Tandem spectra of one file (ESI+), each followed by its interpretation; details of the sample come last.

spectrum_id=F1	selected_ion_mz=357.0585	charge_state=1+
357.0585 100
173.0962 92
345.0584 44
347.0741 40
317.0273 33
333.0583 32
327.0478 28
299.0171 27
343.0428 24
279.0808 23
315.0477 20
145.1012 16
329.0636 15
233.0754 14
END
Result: Reads as calcium adduct ion (CaC16H17N2O3S+). Observed at 5.9 min.

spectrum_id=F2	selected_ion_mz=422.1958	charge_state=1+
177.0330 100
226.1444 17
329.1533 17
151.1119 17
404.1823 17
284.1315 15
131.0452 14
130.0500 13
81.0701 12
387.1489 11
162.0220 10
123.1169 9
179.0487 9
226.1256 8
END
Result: Tentative formulas, best first: C17H32N3O7S+ (82% of fragment height). The first would be C17H31N3O7S as [M+H]+. If C17H32N3O7S+: main product ions: 329.1533 C15H25N2O4S+, 284.1315 C14H22NO3S+, 226.1444 C12H20NO3+, 226.1256 C12H20NOS+, 162.0220 C5H8NO3S+, 151.1119 C10H15O+, 131.0452 C4H7N2O3+, 130.0500 C5H8NO3+, 123.1169 C9H15+, 81.0701 C6H9+. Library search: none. Observed at 6.0 min.

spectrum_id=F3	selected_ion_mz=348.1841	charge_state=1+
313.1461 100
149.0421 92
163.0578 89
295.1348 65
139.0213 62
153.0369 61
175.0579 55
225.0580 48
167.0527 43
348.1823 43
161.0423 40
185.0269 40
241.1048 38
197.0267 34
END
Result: Neutral losses: H2O + NH3 to 313.1461. No confident formula. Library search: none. Observed at 6.1 min.

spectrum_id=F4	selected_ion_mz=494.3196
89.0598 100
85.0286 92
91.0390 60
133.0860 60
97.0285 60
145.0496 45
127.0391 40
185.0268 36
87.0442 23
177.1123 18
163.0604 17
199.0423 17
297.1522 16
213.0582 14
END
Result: Low-mass fragments fit 163.0604 C6H11O5+, 145.0496 C6H9O4+, 133.0860 C6H13O3+, 127.0391 C6H7O3+, 97.0285 C5H5O2+, 91.0390 C3H7O3+, 89.0598 C4H9O2+, 87.0442 C4H7O2+, 85.0286 C4H5O2+. No confident formula. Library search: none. Observed at 6.3 min.

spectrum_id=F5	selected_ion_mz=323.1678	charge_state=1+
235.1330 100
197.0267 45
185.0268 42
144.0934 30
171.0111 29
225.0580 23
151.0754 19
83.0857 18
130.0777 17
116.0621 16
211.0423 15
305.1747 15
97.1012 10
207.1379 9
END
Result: Tentative formulas, best first: C18H27O3S+ (96% of fragment height). If C18H27O3S+: peaks explained: 235.1330 C14H19O3+, 225.0580 C11H13O3S+, 211.0423 C10H11O3S+, 207.1379 C13H19O2+, 197.0267 C9H9O3S+, 185.0268 C8H9O3S+, 171.0111 C7H7O3S+, 151.0754 C9H11O2+, 97.1012 C7H13+, 83.0857 C6H11+. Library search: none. Observed at 6.4 min.

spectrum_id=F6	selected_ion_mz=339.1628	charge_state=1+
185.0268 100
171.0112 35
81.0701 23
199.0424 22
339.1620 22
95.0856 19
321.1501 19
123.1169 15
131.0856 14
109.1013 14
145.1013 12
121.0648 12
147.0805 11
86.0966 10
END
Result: Tentative formulas, best first: C18H27O4S+ (87% of fragment height). If C18H27O4S+: fragment formulas: 199.0424 C9H11O3S+, 185.0268 C8H9O3S+, 171.0112 C7H7O3S+, 147.0805 C10H11O+, 145.1013 C11H13+, 131.0856 C10H11+, 123.1169 C9H15+, 121.0648 C8H9O+, 109.1013 C8H13+, 95.0856 C7H11+, 81.0701 C6H9+. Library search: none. Observed at 6.7 min.

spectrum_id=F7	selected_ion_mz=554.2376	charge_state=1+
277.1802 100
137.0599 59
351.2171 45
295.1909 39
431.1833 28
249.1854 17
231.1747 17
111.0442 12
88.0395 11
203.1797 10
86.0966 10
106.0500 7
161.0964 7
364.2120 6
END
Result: Low-mass fragments fit 137.0599 C8H9O2+, 111.0442 C6H7O2+, 106.0500 C3H8NO3+, 88.0395 C3H6NO2+, 86.0966 C5H12N+. Tentative formulas, best first: C30H36NO9+ (93% of fragment height). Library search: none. Observed at 6.7 min.

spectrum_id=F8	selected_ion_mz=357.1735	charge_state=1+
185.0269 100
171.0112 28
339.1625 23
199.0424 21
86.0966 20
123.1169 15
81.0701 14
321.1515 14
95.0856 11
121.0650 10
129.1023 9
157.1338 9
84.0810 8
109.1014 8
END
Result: Neutral losses: H2O to 339.1625, 2 H2O to 321.1515. Low-mass fragments fit 157.1338 C8H17N2O+, 129.1023 C6H13N2O+, 123.1169 C9H15+, 121.0650 C8H9O+, 109.1014 C8H13+, 95.0856 C7H11+, 86.0966 C5H12N+, 84.0810 C5H10N+, 81.0701 C6H9+. No confident formula. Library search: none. Observed at 6.7 min.

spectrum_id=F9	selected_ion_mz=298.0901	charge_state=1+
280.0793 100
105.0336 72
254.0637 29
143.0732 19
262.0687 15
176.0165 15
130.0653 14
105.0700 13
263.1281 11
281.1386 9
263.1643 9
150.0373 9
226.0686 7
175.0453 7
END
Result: Best ion formula, uncertain: C17H16NO2S+. Observed at 6.8 min.
Peak assignments: 105.0336 = C7H5O+; 105.0700 = C8H9+; 130.0653 = C9H8N+; 143.0732 = C10H9N+•; 150.0373 = C8H8NS+; 176.0165 = C9H6NOS+; 226.0686 = C14H12NS+ (loss of C3H4O2); 254.0637 = C15H12NOS+ (loss of C2H4O); 262.0687 = C17H12NS+ (loss of 2 H2O); 280.0793 = C17H14NOS+ (loss of H2O)

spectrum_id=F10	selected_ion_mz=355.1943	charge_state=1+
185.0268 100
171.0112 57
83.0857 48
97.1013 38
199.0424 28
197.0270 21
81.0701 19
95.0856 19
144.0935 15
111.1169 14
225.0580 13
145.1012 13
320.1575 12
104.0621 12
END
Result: Best ion formula, uncertain: C19H31O4S+. Observed at 6.9 min.
Peak assignments: 81.0701 = C6H9+; 83.0857 = C6H11+; 95.0856 = C7H11+; 97.1013 = C7H13+; 104.0621 = C8H8+•; 111.1169 = C8H15+; 144.0935 = C11H12+•; 145.1012 = C11H13+; 171.0112 = C7H7O3S+; 185.0268 = C8H9O3S+; 197.0270 = C9H9O3S+; 199.0424 = C9H11O3S+; 225.0580 = C11H13O3S+

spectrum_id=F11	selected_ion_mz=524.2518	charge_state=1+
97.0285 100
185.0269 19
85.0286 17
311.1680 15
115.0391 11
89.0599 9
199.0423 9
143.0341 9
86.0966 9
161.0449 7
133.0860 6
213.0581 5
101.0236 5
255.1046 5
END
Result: Low-mass fragments fit 161.0449 C6H9O5+, 143.0341 C6H7O4+, 133.0860 C6H13O3+, 115.0391 C5H7O3+, 101.0236 C4H5O3+, 97.0285 C5H5O2+, 89.0599 C4H9O2+, 86.0966 C5H12N+, 85.0286 C4H5O2+. Tentative formulas, best first: C23H42NO10S+ (97% of fragment height). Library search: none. Observed at 7.0 min.

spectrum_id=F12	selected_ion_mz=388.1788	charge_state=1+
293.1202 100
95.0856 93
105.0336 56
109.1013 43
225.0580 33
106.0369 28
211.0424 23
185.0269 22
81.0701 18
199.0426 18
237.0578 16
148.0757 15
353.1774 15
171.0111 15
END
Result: Low-mass fragments fit 109.1013 C8H13+, 95.0856 C7H11+, 81.0701 C6H9+. Tentative formulas, best first: C18H30NO6S+ (83% of fragment height). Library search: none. Observed at 7.1 min.

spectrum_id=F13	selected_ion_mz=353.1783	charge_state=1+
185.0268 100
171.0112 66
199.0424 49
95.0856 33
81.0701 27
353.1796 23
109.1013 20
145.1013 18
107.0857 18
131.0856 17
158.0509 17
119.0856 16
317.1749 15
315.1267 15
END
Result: Best ion formula, uncertain: C19H29O4S+. Observed at 7.2 min.
Peak assignments: 81.0701 = C6H9+; 95.0856 = C7H11+; 107.0857 = C8H11+; 109.1013 = C8H13+; 119.0856 = C9H11+; 131.0856 = C10H11+; 145.1013 = C11H13+; 171.0112 = C7H7O3S+; 185.0268 = C8H9O3S+; 199.0424 = C9H11O3S+; 317.1749 = C19H25O4+ (loss of H4S); 353.1796 = precursor

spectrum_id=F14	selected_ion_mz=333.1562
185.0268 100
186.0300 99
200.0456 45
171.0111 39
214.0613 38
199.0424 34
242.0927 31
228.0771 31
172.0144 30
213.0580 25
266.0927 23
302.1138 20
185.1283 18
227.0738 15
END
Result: Best ion formula, uncertain: C15H26NO5S+. The selected precursor is its M+1 isotope peak. Observed at 7.2 min.

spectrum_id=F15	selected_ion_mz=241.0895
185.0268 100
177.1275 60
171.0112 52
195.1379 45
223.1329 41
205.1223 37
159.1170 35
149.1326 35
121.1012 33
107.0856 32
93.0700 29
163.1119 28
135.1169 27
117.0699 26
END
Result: Neutral losses: C4H8 to 185.0268. Low-mass fragments fit 163.1119 C11H15O+, 159.1170 C12H15+, 149.1326 C11H17+, 135.1169 C10H15+, 121.1012 C9H13+, 117.0699 C9H9+, 107.0856 C8H11+, 93.0700 C7H9+. Tentative formulas, best first: C12H17O3S+ (84% of fragment height). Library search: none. Observed at 7.2 min.

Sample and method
Source given for the study: environmental samples
Mass spectrometer: Q Exactive
Preparation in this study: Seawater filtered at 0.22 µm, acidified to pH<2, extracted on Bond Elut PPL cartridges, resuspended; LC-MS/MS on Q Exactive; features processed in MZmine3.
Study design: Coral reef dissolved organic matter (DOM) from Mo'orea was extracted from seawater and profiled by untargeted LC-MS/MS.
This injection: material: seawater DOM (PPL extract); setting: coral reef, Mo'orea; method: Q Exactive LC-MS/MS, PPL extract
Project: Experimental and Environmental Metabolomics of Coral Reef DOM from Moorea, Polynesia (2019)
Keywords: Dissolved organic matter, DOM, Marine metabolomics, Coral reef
